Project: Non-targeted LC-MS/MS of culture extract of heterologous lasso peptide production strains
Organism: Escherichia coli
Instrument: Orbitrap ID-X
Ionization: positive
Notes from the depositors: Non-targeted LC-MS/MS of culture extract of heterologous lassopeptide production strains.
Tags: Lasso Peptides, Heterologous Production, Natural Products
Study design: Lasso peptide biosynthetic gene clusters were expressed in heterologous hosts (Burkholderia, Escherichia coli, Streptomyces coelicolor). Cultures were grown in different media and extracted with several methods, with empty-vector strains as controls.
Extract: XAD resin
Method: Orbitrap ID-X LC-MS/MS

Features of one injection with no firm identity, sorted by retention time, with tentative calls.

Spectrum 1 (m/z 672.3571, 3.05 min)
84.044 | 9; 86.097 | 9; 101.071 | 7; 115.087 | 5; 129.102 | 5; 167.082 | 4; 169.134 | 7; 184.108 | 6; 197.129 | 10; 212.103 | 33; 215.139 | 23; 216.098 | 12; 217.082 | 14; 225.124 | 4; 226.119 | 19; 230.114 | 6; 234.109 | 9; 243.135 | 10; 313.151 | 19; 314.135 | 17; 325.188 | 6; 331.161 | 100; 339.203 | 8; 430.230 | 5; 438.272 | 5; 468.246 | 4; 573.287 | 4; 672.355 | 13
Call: Tentative composition C29H50N7O11+. (p = 0.56).
Fragment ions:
84.044 = C4H6NO+
86.097 = C5H12N+
101.071 = C4H9N2O+
115.087 = C5H11N2O+
129.102 = C6H13N2O+
169.134 = C9H17N2O+
184.108 = C8H14N3O2+
197.129 = C10H17N2O2+
212.103 = C9H14N3O3+
215.139 = C10H19N2O3+
226.119 = C10H16N3O3+
313.151 = C13H21N4O5+
325.188 = C15H25N4O4+
339.203 = C16H27N4O4+
672.355 = precursor

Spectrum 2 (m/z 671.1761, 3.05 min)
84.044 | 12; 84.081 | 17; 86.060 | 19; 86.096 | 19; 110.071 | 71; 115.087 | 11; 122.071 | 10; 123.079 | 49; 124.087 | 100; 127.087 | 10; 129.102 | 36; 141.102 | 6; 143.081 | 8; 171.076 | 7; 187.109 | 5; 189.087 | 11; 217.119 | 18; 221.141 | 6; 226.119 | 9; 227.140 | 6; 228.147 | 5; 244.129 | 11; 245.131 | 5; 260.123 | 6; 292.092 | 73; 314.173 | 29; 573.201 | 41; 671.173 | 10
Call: Low-mass fragments fit 171.076 C7H11N2O3+, 143.081 C6H11N2O2+, 141.102 C7H13N2O+, 129.102 C6H13N2O+, 127.087 C6H11N2O+, 124.087 C6H10N3+, 115.087 C5H11N2O+, 110.071 C5H8N3+, 86.096 C5H12N+, 86.060 C4H8NO+, 84.081 C5H10N+, 84.044 C4H6NO+. Often a marker: 110.071 (histidine immonium), 86.096 (leucine or isoleucine immonium), 84.081 (lysine or pipecolate immonium); isomers are possible. No confident formula. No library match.

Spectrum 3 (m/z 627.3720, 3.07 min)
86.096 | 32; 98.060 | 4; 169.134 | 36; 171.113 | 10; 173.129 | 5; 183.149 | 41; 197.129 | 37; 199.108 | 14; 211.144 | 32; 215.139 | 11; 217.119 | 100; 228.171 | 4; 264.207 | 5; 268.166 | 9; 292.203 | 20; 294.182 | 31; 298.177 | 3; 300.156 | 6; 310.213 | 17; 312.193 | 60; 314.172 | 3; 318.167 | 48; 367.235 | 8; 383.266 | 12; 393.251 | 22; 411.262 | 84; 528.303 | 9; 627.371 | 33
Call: [M+H]+ of C29H50N6O9; a weak lead is CCC(C)C(NC(=O)C1CCCN1C(=O)C(N)C(C)C)C(=O)NC(C(=O)N1CCCC1C(=O)NC(C(=O)O)C(C)O)C(C)O or something close to it. Class: Polypeptides. (p = 0.52).
Candidates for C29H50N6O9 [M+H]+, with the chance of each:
CCC(C)C(NC(=O)C1CCCN1C(=O)C(N)C(C)C)C(=O)NC(C(=O)N1CCCC1C(=O)NC(C(=O)O)C(C)O)C(C)O (0.38)
CC(C)CC(NC(=O)C1CCCN1C(=O)C(N)C(C)C)C(=O)NC(C(=O)N1CCCC1C(=O)NC(C(=O)O)C(C)O)C(C)O (in silico) (0.04)
other (0.58)
Fragment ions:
86.096 = C5H12N+
98.060 = C5H8NO+
169.134 = C9H17N2O+
171.113 = C8H15N2O2+
173.129 = C8H17N2O2+
183.149 = C10H19N2O+
197.129 = C10H17N2O2+
199.108 = C9H15N2O3+
211.144 = C11H19N2O2+
215.139 = C10H19N2O3+
228.171 = C11H22N3O2+
264.207 = C15H26N3O+
268.166 = C13H22N3O3+
292.203 = C16H26N3O2+
294.182 = C15H24N3O3+
300.156 = C13H22N3O5+
310.213 = C16H28N3O3+
312.193 = C15H26N3O4+
318.167 = C13H24N3O6+
367.235 = C18H31N4O4+
383.266 = C19H35N4O4+
528.303 = C24H42N5O8+ (loss of C5H9NO)
627.371 = precursor

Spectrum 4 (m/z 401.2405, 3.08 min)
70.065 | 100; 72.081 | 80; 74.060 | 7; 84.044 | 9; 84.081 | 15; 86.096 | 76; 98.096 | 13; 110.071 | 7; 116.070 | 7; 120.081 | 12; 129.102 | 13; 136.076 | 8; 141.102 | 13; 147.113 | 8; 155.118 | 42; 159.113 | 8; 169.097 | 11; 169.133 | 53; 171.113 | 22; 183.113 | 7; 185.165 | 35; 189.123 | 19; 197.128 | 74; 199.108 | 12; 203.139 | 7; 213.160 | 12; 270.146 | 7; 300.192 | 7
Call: Ion C18H33N4O6+, likely [M+H]+ of C18H32N4O6; structure open. (p = 0.82).
Fragment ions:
70.065 = C4H8N+
72.081 = C4H10N+
74.060 = C3H8NO+
84.044 = C4H6NO+
84.081 = C5H10N+
86.096 = C5H12N+
98.096 = C6H12N+
110.071 = C5H8N3+
116.070 = C5H10NO2+
120.081 = C8H10N+
129.102 = C6H13N2O+
136.076 = C8H10NO+
141.102 = C7H13N2O+
147.113 = C6H15N2O2+
155.118 = C8H15N2O+
159.113 = C7H15N2O2+
169.097 = C8H13N2O2+
169.133 = C9H17N2O+
171.113 = C8H15N2O2+
183.113 = C9H15N2O2+
185.165 = C10H21N2O+
189.123 = C8H17N2O3+
197.128 = C10H17N2O2+
199.108 = C9H15N2O3+
203.139 = C9H19N2O3+ (loss of C9H14N2O3)
213.160 = C11H21N2O2+ (loss of C7H12N2O4)
270.146 = C12H20N3O4+ (loss of C6H13NO2)
300.192 = C14H26N3O4+ (loss of C4H7NO2)

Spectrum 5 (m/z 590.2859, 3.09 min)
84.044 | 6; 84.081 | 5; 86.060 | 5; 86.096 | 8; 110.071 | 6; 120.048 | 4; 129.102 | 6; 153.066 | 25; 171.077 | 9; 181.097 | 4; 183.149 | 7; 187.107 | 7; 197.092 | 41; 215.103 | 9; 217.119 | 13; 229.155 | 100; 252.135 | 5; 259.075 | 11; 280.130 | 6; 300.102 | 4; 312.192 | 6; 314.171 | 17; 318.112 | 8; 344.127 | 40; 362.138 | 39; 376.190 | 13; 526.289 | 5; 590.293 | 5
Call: Low-mass fragments fit 171.077 C7H11N2O3+, 153.066 C7H9N2O2+, 110.071 C5H8N3+, 86.096 C5H12N+, 84.081 C5H10N+, 84.044 C4H6NO+. No confident formula. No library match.

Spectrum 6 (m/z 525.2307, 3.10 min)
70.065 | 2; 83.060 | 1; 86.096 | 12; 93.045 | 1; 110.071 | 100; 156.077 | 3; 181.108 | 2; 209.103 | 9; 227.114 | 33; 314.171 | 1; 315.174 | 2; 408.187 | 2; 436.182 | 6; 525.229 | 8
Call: Ion C22H33N6O9+, likely [M+H]+ of C22H32N6O9; structure open. Class: Polypeptides. (p = 0.76).
Fragment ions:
86.096 = C5H12N+
110.071 = C5H8N3+
209.103 = C9H13N4O2+
227.114 = C9H15N4O3+
436.182 = C19H26N5O7+ (loss of C3H7NO2)
525.229 = precursor

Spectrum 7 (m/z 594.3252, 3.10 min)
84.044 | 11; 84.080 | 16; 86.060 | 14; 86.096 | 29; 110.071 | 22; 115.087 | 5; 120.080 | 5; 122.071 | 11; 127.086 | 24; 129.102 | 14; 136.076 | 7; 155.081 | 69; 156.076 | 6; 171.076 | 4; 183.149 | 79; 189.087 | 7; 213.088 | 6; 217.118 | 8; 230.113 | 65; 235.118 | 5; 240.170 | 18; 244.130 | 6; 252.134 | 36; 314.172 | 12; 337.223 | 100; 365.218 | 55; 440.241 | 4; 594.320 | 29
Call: [M+H]+ of C27H43N7O8; a weak lead is CCC(C)C(NC(=O)C1CCCN1C(=O)CNC(=O)C1CCCN1)C(=O)N1CCCC1C(=O)NC(CC(N)=O)C(=O)O or something close to it. (p = 0.52).
Candidates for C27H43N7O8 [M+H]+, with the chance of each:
CCC(C)C(NC(=O)C1CCCN1C(=O)CNC(=O)C1CCCN1)C(=O)N1CCCC1C(=O)NC(CC(N)=O)C(=O)O (0.39)
CC(C)CC(NC(=O)C1CCCN1C(=O)CNC(=O)C1CCCN1)C(=O)N1CCCC1C(=O)NC(CC(N)=O)C(=O)O (in silico) (0.04)
other (0.57)
Fragment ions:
84.044 = C4H6NO+
84.080 = C5H10N+
86.060 = C4H8NO+
86.096 = C5H12N+
110.071 = C5H8N3+
115.087 = C5H11N2O+
120.080 = C8H10N+
122.071 = C6H8N3+
127.086 = C6H11N2O+
129.102 = C6H13N2O+
136.076 = C8H10NO+
155.081 = C7H11N2O2+
156.076 = C6H10N3O2+
171.076 = C7H11N2O3+
183.149 = C10H19N2O+
189.087 = C7H13N2O4+
217.118 = C9H17N2O4+
230.113 = C9H16N3O4+
240.170 = C12H22N3O2+
252.134 = C12H18N3O3+
594.320 = precursor

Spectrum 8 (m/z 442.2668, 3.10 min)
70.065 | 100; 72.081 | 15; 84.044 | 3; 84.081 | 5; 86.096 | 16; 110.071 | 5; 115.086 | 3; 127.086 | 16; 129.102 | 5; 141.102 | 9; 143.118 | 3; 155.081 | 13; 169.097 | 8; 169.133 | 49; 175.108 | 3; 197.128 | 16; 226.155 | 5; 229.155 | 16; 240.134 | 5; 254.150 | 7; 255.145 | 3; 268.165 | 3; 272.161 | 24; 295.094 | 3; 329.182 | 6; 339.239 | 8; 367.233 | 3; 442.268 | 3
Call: [M+H]+ of C20H35N5O6; a weak lead is CCC(C)C(N)C(=O)N1CCCC1C(=O)NCC(=O)NC(C(=O)NCC(=O)O)C(C)C or something close to it. Class: Polypeptides. (p = 0.51).
Fragment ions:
70.065 = C4H8N+
72.081 = C4H10N+
84.081 = C5H10N+
86.096 = C5H12N+
110.071 = C5H8N3+
127.086 = C6H11N2O+
129.102 = C6H13N2O+
141.102 = C7H13N2O+
155.081 = C7H11N2O2+
169.097 = C8H13N2O2+
169.133 = C9H17N2O+
197.128 = C10H17N2O2+
226.155 = C11H20N3O2+
229.155 = C11H21N2O3+
240.134 = C11H18N3O3+
254.150 = C12H20N3O3+ (loss of C8H16N2O3)
272.161 = C12H22N3O4+ (loss of C8H14N2O2)
329.182 = C14H25N4O5+ (loss of C6H11NO)
339.239 = C17H31N4O3+ (loss of C3H5NO3)
442.268 = precursor

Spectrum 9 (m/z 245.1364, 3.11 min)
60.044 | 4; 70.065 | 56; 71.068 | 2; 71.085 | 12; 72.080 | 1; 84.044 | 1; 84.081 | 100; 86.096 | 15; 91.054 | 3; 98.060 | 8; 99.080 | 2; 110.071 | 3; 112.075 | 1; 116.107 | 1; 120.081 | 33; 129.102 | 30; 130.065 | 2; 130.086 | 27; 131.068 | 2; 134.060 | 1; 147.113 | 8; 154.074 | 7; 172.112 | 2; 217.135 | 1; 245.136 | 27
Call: Low-mass fragments fit 120.081 C8H10N+, 86.096 C5H12N+, 84.081 C5H10N+, 71.085 C5H11+, 70.065 C4H8N+. Often a marker: 120.081 (phenylalanine immonium), 84.081 (lysine or pipecolate immonium), 70.065 (proline immonium); isomers are possible. No confident formula. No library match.

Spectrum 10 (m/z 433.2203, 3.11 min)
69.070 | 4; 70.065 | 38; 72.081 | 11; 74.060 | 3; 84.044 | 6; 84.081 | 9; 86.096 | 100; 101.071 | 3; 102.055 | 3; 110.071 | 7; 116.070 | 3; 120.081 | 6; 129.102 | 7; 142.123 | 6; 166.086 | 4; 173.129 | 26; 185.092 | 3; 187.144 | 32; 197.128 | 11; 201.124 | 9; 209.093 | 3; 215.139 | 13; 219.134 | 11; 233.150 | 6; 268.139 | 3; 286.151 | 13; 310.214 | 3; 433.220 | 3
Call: Ion C20H29N6O5+, likely [M+H]+ of C20H28N6O5; structure open. A better scan would help confirm this. (p = 0.79).
Candidates, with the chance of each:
N=C(N)NCCCC(NC(=O)C1CCC(=O)N1)C(=O)NC(Cc1ccccc1)C(=O)O as [M+H]+ (in silico) (0.12)
Glu-Arg-Phe, NC(N)=NCCCC(NC(=O)C(N)CCC(=O)O)C(=O)NC(Cc1ccccc1)C(=O)O as [M+H-H2O]+ (0.03)
other (0.85)
Fragment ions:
69.070 = C5H9+
70.065 = C4H8N+
72.081 = C4H10N+
84.044 = C4H6NO+
84.081 = C5H10N+
86.096 = C5H12N+
110.071 = C5H8N3+
120.081 = C8H10N+
129.102 = C6H13N2O+
142.123 = C8H16NO+
173.129 = C8H17N2O2+
187.144 = C9H19N2O2+
197.128 = C10H17N2O2+
201.124 = C9H17N2O3+
215.139 = C10H19N2O3+
219.134 = C9H19N2O4+
286.151 = C11H20N5O4+ (loss of C9H9NO)
433.220 = precursor

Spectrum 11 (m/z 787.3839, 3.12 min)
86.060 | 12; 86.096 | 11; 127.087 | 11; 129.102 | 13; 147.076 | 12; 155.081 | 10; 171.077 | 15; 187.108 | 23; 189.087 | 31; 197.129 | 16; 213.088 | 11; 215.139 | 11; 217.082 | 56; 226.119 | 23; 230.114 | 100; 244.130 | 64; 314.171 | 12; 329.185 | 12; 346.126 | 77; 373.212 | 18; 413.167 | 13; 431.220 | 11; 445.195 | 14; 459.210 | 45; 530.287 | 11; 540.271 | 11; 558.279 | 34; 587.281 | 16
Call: Low-mass fragments fit 147.076 C5H11N2O3+, 129.102 C6H13N2O+, 127.087 C6H11N2O+, 86.096 C5H12N+, 86.060 C4H8NO+. No confident formula. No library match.

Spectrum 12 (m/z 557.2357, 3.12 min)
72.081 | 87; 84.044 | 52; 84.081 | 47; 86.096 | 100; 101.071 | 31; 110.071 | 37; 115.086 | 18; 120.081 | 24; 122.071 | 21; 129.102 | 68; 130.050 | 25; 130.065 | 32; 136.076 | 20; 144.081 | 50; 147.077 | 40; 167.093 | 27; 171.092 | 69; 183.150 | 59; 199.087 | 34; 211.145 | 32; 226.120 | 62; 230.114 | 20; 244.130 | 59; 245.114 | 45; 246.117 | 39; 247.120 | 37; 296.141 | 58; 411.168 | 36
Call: Low-mass fragments fit 171.092 C11H11N2+, 147.077 C5H11N2O3+, 144.081 C10H10N+, 136.076 C8H10NO+, 130.065 C9H8N+, 130.050 C5H8NO3+, 129.102 C6H13N2O+, 120.081 C8H10N+, 115.086 C5H11N2O+, 110.071 C5H8N3+, 101.071 C4H9N2O+, 86.096 C5H12N+, 84.081 C5H10N+, 84.044 C4H6NO+, 72.081 C4H10N+. Often a marker: 136.076 (tyrosine immonium), 130.065 (indole methylene), 120.081 (phenylalanine immonium); isomers are possible. No confident formula. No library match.

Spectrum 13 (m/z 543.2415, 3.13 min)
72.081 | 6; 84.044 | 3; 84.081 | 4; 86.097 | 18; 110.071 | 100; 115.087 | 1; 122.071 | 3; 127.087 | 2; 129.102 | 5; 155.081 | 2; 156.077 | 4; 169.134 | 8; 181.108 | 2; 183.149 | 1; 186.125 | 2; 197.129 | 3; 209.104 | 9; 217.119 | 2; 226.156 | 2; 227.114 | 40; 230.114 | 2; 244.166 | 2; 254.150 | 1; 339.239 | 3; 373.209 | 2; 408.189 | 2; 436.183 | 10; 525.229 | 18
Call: Losses from the precursor: H2O to 525.229. Low-mass fragments fit 169.134 C9H17N2O+, 110.071 C5H8N3+, 86.097 C5H12N+, 72.081 C4H10N+. Often a marker: 110.071 (histidine immonium), 86.097 (leucine or isoleucine immonium); isomers are possible. Formula candidates: C22H35N6O10+ (100% of fragment height). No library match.

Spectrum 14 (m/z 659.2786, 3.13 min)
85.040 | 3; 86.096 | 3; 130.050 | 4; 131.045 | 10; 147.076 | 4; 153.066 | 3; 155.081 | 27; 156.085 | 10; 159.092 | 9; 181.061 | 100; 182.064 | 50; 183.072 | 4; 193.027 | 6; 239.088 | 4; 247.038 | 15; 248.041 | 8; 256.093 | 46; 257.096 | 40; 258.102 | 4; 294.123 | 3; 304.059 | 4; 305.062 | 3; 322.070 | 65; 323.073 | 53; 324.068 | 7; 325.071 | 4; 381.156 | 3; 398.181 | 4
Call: [M+H]+ of C29H38N8O10; a weak lead is NC(=O)CCC(NC(=O)C(CC(=O)O)NC(=O)C(Cc1c[nH]c2ccccc12)NC(=O)C1CCCN1C(=O)C(N)CC(N)=O)C(=O)O or something close to it. Class: Polypeptides. A better scan would help confirm this. (p = 0.61).
Candidates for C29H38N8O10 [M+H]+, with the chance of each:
NC(=O)CCC(NC(=O)C(CC(=O)O)NC(=O)C(Cc1c[nH]c2ccccc12)NC(=O)C1CCCN1C(=O)C(N)CC(N)=O)C(=O)O (0.61)
other (0.39)
Fragment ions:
131.045 = C4H7N2O3+
155.081 = C7H11N2O2+
159.092 = C10H11N2+
181.061 = C8H9N2O3+
256.093 = C10H14N3O5+

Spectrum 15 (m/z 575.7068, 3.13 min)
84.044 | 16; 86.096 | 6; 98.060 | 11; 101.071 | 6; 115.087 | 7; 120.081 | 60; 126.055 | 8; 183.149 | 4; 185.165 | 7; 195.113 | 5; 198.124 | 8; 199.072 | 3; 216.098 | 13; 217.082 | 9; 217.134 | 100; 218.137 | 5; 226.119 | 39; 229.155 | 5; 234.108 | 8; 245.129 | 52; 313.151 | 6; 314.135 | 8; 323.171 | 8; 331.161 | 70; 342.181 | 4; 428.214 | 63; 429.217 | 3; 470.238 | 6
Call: Low-mass fragments fit 126.055 C6H8NO2+, 120.081 C8H10N+, 115.087 C5H11N2O+, 101.071 C4H9N2O+, 98.060 C5H8NO+, 86.096 C5H12N+, 84.044 C4H6NO+. Often a marker: 120.081 (phenylalanine immonium), 84.044 (glutamate or glutamine fragment); isomers are possible. No confident formula. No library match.

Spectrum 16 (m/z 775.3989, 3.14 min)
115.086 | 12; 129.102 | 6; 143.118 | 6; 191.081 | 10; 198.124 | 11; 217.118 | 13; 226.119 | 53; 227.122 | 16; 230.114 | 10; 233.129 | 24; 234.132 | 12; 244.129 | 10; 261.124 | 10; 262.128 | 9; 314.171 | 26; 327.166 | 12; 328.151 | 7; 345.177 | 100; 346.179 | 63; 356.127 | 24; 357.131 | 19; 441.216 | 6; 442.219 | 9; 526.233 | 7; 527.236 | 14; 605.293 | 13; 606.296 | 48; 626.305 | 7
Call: Ion C36H55N8O11+, likely [M+H]+ of C36H54N8O11; structure open. A better scan would help confirm this. (p = 0.84).
Fragment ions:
115.086 = C5H11N2O+
129.102 = C6H13N2O+
143.118 = C7H15N2O+
191.081 = C10H11N2O2+
198.124 = C9H16N3O2+
217.118 = C9H17N2O4+
226.119 = C10H16N3O3+
230.114 = C9H16N3O4+
233.129 = C13H17N2O2+
244.129 = C10H18N3O4+
261.124 = C14H17N2O3+
262.128 = C11H20NO6+

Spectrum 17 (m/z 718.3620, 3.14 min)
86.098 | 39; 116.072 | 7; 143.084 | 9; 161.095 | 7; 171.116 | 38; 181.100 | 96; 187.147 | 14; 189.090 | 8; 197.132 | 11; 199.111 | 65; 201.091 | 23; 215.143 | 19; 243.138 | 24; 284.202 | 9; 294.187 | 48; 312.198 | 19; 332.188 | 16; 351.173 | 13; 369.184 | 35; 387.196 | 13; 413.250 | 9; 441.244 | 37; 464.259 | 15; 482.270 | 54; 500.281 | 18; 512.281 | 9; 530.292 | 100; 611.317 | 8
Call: Ion C30H52N7O13+, likely [M+H]+ of C30H51N7O13; structure open. A better scan would help confirm this. (p = 0.75).
Fragment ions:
181.100 = C14H13+
187.147 = C14H19+
189.090 = C12H13O2+
197.132 = C15H17+
199.111 = C14H15O+
201.091 = C13H13O2+
215.143 = C15H19O+
243.138 = C16H19O2+
294.187 = C9H24N7O4+
312.198 = C9H26N7O5+
464.259 = C20H38N3O9+

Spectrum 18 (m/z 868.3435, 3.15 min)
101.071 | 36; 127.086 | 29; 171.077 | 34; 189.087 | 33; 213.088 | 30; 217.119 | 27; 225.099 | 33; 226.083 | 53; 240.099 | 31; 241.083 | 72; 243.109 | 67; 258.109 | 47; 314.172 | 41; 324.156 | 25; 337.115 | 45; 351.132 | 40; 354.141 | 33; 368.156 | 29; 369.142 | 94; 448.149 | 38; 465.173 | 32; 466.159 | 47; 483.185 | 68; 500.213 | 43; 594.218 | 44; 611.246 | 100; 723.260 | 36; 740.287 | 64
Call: Low-mass fragments fit 101.071 C4H9N2O+. No confident formula. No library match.

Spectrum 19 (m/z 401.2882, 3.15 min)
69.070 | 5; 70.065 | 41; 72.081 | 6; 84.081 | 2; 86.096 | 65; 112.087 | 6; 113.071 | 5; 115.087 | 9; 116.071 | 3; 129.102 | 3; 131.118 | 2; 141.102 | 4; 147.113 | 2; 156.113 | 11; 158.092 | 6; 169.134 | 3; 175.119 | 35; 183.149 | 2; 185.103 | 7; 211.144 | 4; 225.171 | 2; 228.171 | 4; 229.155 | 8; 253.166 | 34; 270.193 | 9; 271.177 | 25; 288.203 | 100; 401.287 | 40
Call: [M+H]+ of C18H36N6O4; a weak lead is Ile-Arg-Leu, CCC(C)C(N)C(=O)NC(CCCN=C(N)N)C(=O)NC(CC(C)C)C(=O)O or something close to it. Class: Polypeptides. (p = 0.52).
Fragment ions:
69.070 = C5H9+
70.065 = C4H8N+
72.081 = C4H10N+
86.096 = C5H12N+
112.087 = C5H10N3+
113.071 = C5H9N2O+
115.087 = C5H11N2O+
141.102 = C7H13N2O+
156.113 = C7H14N3O+
158.092 = C6H12N3O2+
175.119 = C6H15N4O2+
185.103 = C7H13N4O2+
228.171 = C11H22N3O2+ (loss of C7H15N3O2)
229.155 = C11H21N2O3+ (loss of C7H16N4O)
253.166 = C12H21N4O2+ (loss of C6H16N2O2)
270.193 = C12H24N5O2+ (loss of C6H13NO2)
271.177 = C12H23N4O3+ (loss of C6H14N2O)
288.203 = C12H26N5O3+ (loss of C6H11NO)
401.287 = precursor
